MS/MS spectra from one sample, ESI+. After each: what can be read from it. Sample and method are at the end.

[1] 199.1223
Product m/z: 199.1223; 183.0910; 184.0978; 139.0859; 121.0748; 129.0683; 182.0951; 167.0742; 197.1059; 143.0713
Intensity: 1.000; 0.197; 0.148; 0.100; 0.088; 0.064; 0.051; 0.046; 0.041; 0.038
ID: The ion is C13H15N2+. A better scan would help confirm this. RT = 7.1 min

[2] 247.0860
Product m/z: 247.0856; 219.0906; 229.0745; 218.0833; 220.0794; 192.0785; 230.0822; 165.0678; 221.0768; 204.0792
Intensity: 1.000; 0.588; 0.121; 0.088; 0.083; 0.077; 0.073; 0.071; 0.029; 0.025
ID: Ion C16H11N2O+, likely [M+H]+ of C16H10N2O; structure open. A better scan would help confirm this. (p = 0.90). RT = 7.2 min.
Peak assignments: 218.0833 = C15H10N2+• | 219.0906 = C15H11N2+ loss of CO | 229.0745 = C16H9N2+ loss of H2O | 247.0856 = C16H11N2O+ precursor

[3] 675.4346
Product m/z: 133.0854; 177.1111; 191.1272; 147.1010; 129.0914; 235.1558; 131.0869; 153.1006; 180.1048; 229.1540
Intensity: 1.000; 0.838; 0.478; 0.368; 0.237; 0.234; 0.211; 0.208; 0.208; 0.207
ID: Low-mass fragments fit 147.1010 C7H15O3+, 133.0854 C6H13O3+. Often a marker: 133.0854 (polyethylene glycol unit); isomers are possible. RT = 7.2 min

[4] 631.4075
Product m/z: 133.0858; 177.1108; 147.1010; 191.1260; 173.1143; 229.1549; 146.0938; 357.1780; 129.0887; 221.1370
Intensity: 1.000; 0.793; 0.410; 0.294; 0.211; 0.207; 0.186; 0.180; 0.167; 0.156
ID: Low-mass fragments fit 147.1010 C7H15O3+, 133.0858 C6H13O3+. Often a marker: 133.0858 (polyethylene glycol unit); isomers are possible. RT = 7.2 min

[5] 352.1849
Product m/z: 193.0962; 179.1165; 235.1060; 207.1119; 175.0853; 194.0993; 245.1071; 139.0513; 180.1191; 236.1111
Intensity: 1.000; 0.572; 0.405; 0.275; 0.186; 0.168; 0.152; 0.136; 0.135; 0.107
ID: Ion formula probably C17H26N3O5+. (p = 0.79). RT = 7.4 min.
Peak assignments: 175.0853 = C10H11N2O+ loss of C7H15NO4 | 179.1165 = C10H15N2O+ loss of C7H11NO4 | 193.0962 = C10H13N2O2+ loss of C7H13NO3 | 207.1119 = C11H15N2O2+ loss of C6H11NO3 | 235.1060 = C12H15N2O3+ loss of C5H11NO2

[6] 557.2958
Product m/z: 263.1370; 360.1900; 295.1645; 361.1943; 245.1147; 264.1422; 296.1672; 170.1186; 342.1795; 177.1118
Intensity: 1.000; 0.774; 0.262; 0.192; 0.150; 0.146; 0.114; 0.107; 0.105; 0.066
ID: Ion C29H41N4O7+, likely [M+H]+ of C29H40N4O7; structure open. RT = 7.4 min

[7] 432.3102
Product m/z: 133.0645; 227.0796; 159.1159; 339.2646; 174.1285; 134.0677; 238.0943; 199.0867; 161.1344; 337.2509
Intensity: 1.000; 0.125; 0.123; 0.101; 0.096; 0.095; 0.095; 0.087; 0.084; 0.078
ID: Ion formula probably C26H42NO4+. (p = 0.89). RT = 7.4 min.
Peak assignments: 133.0645 = C9H9O+ | 159.1159 = C12H15+ | 337.2509 = C24H33O+ loss of C2H9NO3

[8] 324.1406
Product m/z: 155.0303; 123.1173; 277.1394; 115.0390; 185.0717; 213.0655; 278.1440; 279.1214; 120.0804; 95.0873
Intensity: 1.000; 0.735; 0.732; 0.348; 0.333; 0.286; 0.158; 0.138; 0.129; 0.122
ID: Ion C14H23NNaO6+, likely [M+Na]+ of C14H23NO6; structure open. Class: Fatty Acyls. A better scan would help confirm this. (p = 0.89). RT = 7.6 min.
Peak assignments: 115.0390 = C5H7O3+ | 120.0804 = C8H10N+ | 123.1173 = C9H15+ | 155.0303 = C5H8NaO4+ loss of C9H15NO2

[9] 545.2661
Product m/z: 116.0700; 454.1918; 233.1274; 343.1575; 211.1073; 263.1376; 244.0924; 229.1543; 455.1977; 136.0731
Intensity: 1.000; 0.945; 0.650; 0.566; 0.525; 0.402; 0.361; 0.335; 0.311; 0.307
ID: Low-mass fragments fit 116.0700 C5H10NO2+. RT = 7.7 min

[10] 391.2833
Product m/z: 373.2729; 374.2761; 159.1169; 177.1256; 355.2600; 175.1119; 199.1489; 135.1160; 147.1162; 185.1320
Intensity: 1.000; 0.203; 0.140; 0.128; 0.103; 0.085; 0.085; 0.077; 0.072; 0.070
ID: Tentatively CC(CCC(=O)O)C1CCC2C3CC(=O)C4CC(O)CCC4(C)C3CCC12C or a related isomer (C24H38O4, [M+H]+). Class: Steroids and steroid derivatives. (p = 0.58). RT = 7.7 min.
Chance of each structure for C24H38O4 [M+H]+: 0.27 CC(CCC(=O)O)C1CCC2C3CC(=O)C4CC(O)CCC4(C)C3CCC12C | 0.06 3a,7k-chenodeoxy-cholic-acid, CC(CCC(=O)O)C1CCC2C3C(=O)CC4CC(O)CCC4(C)C3CCC12C | 0.04 3beta-Hydroxy-11-oxo-5beta-cholan-24-oic Acid, CC(CCC(=O)O)C1CCC2C3CCC4CC(O)CCC4(C)C3C(=O)CC12C | 0.63 other
Peak assignments: 135.1160 = C10H15+ | 147.1162 = C11H15+ | 159.1169 = C12H15+ | 175.1119 = C12H15O+ | 185.1320 = C14H17+ | 373.2729 = C24H37O3+ loss of H2O

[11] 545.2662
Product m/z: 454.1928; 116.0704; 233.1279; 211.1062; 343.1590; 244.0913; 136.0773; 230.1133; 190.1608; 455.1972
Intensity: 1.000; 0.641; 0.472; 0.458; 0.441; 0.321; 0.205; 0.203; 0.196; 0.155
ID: Low-mass fragments fit 116.0704 C5H10NO2+. RT = 7.8 min

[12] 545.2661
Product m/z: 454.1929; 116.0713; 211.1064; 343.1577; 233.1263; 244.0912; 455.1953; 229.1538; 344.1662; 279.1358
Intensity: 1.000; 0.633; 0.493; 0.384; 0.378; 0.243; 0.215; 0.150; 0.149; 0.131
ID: Unknown. RT = 7.8 min

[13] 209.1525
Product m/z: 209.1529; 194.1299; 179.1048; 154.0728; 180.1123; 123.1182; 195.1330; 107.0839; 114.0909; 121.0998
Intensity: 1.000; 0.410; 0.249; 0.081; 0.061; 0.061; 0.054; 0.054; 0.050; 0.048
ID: The ion is C13H21O2+. A better scan would help confirm this. RT = 8.0 min

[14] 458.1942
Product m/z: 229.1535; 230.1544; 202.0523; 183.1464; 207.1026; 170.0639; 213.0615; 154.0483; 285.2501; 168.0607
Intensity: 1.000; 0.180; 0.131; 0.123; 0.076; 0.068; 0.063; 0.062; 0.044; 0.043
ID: Ion formula probably C20H32N3O7S+. (p = 0.60). RT = 8.1 min.
Peak assignments: 168.0607 = C3H10N3O5+ | 170.0639 = C8H12NOS+ | 202.0523 = C8H12NO3S+ | 229.1535 = C11H21N2O3+

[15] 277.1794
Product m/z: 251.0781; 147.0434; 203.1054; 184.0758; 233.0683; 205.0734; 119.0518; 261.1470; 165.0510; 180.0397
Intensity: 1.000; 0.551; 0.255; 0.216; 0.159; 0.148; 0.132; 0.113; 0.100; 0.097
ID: Ion formula probably C17H25O3+. A better scan would help confirm this. Much of the strong signal is not assigned to this ion. RT = 8.1 min

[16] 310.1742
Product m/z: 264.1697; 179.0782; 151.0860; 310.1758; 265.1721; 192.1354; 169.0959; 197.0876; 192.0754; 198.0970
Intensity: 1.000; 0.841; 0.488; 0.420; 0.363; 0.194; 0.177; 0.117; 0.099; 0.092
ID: Ion C15H24N3O4+, likely [M+H]+ of C15H23N3O4; structure open. A better scan would help confirm this. (p = 0.74). RT = 8.2 min.
Peak assignments: 151.0860 = C8H11N2O+ loss of C7H13NO3 | 169.0959 = C8H13N2O2+ loss of C7H11NO2 | 192.0754 = C9H10N3O2+ loss of C6H14O2 | 264.1697 = C14H22N3O2+ loss of CH2O2 | 310.1758 = C15H24N3O4+ precursor

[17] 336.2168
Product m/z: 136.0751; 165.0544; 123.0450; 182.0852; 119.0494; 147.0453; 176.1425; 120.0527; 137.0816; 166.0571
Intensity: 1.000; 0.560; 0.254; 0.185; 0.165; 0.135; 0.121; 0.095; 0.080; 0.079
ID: Tentatively C10:0 N-Acyl Tyrosine, CCCCCCCCCC(=O)NC(Cc1ccc(O)cc1)C(=O)O or a related isomer (C19H29NO4, [M+H]+). A better scan would help confirm this. (p = 0.67). RT = 8.2 min.
Chance of each structure for C19H29NO4 [M+H]+: 0.35 C10:0 N-Acyl Tyrosine, CCCCCCCCCC(=O)NC(Cc1ccc(O)cc1)C(=O)O | 0.65 other
Peak assignments: 119.0494 = C8H7O+ | 136.0751 = C8H10NO+ | 165.0544 = C9H9O3+ loss of C10H21NO | 176.1425 = C12H18N+ loss of C7H12O4

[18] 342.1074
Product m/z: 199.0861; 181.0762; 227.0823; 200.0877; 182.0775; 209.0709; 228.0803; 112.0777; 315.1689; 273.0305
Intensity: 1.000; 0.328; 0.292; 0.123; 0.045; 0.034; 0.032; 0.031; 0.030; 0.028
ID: Ion C17H16N3O5+, likely [M+H]+ of C17H15N3O5; structure open. A better scan would help confirm this. (p = 0.84). RT = 8.3 min.
Chance of each structure for C17H15N3O5 [M+H]+: 0.14 Cc1nc(C(=O)NC(CC(=O)O)C(=O)O)cc2c1[nH]c1ccccc12 (in silico) | 0.86 other
Peak assignments: 181.0762 = C12H9N2+ loss of C5H7NO5 | 199.0861 = C12H11N2O+ loss of C5H5NO4

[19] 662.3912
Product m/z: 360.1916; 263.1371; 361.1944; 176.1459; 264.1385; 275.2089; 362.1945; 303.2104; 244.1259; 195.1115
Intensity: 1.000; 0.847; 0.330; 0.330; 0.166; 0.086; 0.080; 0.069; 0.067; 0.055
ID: Ion formula probably C37H52N5O6+. (p = 0.58). RT = 8.3 min.
Peak assignments: 195.1115 = C10H15N2O2+ | 263.1371 = C12H17N5O2+• | 303.2104 = C23H27+ | 360.1916 = C19H26N3O4+

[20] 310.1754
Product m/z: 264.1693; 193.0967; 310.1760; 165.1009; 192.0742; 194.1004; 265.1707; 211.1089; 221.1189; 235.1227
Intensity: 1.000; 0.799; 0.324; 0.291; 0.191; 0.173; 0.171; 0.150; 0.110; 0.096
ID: Ion C15H24N3O4+, likely [M+H]+ of C15H23N3O4; structure open. A better scan would help confirm this. (p = 0.81). RT = 8.4 min.
Peak assignments: 165.1009 = C9H13N2O+ loss of C6H11NO3 | 193.0967 = C10H13N2O2+ loss of C5H11NO2 | 211.1089 = C13H13N3+• | 264.1693 = C14H22N3O2+ loss of CH2O2 | 310.1760 = C15H24N3O4+ precursor

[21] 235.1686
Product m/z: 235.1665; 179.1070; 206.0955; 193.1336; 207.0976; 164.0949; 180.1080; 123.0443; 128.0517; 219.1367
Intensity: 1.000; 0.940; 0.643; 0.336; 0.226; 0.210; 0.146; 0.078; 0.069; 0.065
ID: Losses from the precursor: C4H8 to 179.1070. RT = 8.4 min

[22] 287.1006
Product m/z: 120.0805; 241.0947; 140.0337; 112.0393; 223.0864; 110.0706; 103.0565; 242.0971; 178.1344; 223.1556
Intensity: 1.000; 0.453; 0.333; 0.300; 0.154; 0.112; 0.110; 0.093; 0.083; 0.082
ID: Losses from the precursor: CH2O2 to 241.0947. Low-mass fragments fit 140.0337 C6H6NO3+, 120.0805 C8H10N+, 112.0393 C5H6NO2+, 110.0706 C5H8N3+. Often a marker: 120.0805 (phenylalanine immonium); isomers are possible. RT = 8.5 min

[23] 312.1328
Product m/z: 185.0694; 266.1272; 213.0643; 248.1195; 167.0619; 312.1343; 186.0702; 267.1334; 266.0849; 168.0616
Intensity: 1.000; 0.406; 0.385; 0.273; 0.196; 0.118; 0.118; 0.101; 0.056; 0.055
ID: The ion is C17H18N3O3+. A better scan would help confirm this. RT = 8.6 min

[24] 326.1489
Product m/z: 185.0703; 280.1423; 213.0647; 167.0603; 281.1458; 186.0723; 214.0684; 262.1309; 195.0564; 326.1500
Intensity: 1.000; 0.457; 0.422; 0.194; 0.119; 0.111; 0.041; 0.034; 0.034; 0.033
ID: Tentatively CC(C)CC(NC(=O)c1cc2c(cn1)[nH]c1ccccc12)C(=O)O or a related isomer (C18H19N3O3, [M+H]+). Class: Carboxylic acids and derivatives. (p = 0.52). RT = 8.8 min.
Chance of each structure for C18H19N3O3 [M+H]+: 0.52 CC(C)CC(NC(=O)c1cc2c(cn1)[nH]c1ccccc12)C(=O)O | 0.07 CCC(C)C(NC(=O)c1cc2c(cn1)[nH]c1ccccc12)C(=O)O | 0.41 other
Peak assignments: 167.0603 = C11H7N2+ loss of C7H13NO3 | 185.0703 = C11H9N2O+ loss of C7H11NO2 | 213.0647 = C12H9N2O2+ loss of C6H11NO | 326.1500 = C18H20N3O3+ precursor

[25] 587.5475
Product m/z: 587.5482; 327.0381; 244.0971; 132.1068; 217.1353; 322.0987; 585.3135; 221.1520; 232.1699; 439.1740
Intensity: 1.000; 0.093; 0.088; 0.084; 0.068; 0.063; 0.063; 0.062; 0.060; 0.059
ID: Ion formula probably C36H72N2NaO2+. Another ion of the same compound would help confirm this. RT = 8.9 min

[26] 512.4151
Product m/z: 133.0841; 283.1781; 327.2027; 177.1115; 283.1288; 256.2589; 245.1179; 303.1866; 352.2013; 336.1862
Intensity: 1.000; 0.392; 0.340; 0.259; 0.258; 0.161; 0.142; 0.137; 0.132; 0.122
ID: Ion formula probably C26H58NO8+. A better scan would help confirm this. Much of the strong signal is not assigned to this ion. RT = 9.1 min

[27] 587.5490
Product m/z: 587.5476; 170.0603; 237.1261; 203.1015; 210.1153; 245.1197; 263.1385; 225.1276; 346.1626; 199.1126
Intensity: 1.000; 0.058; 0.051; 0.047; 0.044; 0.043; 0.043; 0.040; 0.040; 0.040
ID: Ion formula probably C36H72N2NaO2+. Another ion of the same compound would help confirm this. RT = 9.2 min

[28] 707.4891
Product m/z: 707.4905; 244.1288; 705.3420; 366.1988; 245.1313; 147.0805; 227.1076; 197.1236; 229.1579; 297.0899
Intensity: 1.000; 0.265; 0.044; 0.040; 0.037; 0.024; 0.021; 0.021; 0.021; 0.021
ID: Ion formula probably C35H72NaO12+. Another ion of the same compound would help confirm this. RT = 9.3 min

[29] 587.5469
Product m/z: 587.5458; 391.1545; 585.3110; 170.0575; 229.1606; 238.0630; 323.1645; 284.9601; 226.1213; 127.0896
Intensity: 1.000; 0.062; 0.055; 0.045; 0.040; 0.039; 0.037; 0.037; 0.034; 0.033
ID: The ion is C36H72N2NaO2+. Another ion of the same compound would help confirm this. RT = 9.8 min

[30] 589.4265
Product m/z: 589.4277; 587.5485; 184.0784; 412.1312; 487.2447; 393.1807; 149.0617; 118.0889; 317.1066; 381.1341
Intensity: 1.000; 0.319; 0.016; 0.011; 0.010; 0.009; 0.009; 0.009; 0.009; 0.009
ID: Ion formula probably C30H62NaO9+. Another ion of the same compound would help confirm this. RT = 9.8 min

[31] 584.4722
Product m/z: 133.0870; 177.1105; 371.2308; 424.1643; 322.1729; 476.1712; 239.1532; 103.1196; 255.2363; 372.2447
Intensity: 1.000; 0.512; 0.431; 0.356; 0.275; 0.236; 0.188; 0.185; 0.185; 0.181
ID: Ion formula probably C30H66NO9+. A better scan would help confirm this. RT = 9.8 min

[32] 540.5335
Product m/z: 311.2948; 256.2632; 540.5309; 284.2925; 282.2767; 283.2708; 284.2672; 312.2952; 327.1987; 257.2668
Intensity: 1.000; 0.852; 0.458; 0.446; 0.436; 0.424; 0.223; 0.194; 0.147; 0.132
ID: Ion formula probably C34H70NO3+. RT = 9.9 min

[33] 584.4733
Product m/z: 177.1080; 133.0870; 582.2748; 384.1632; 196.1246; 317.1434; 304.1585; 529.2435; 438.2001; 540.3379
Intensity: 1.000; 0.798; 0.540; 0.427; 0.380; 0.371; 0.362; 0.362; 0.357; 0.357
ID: Ion formula probably C30H66NO9+. A better scan would help confirm this. Much of the strong signal is not assigned to this ion. RT = 9.9 min

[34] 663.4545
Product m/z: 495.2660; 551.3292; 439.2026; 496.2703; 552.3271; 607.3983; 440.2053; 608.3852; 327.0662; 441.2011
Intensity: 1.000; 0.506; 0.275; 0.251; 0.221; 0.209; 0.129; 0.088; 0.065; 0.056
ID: Likely Tris(2,4-di-tert-butylphenyl)phosphate, CC(C)(C)c1ccc(OP(=O)(Oc2ccc(C(C)(C)C)cc2C(C)(C)C)Oc2ccc(C(C)(C)C)cc2C(C)(C)C)c(C(C)(C)C)c1 (C42H63O4P, [M+H]+). RT = 10.1 min

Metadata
Organism or sample type: Cutibacterium acnes
Mass spectrometer: maXis
This injection: treatment: monoculture; material: culture supernatant XAD16 extract; method: C18 reversed phase, ESI positive, maXis Q-TOF; setting: anaerobic culture; medium: BHI liquid medium; strain: KPA171202
Title: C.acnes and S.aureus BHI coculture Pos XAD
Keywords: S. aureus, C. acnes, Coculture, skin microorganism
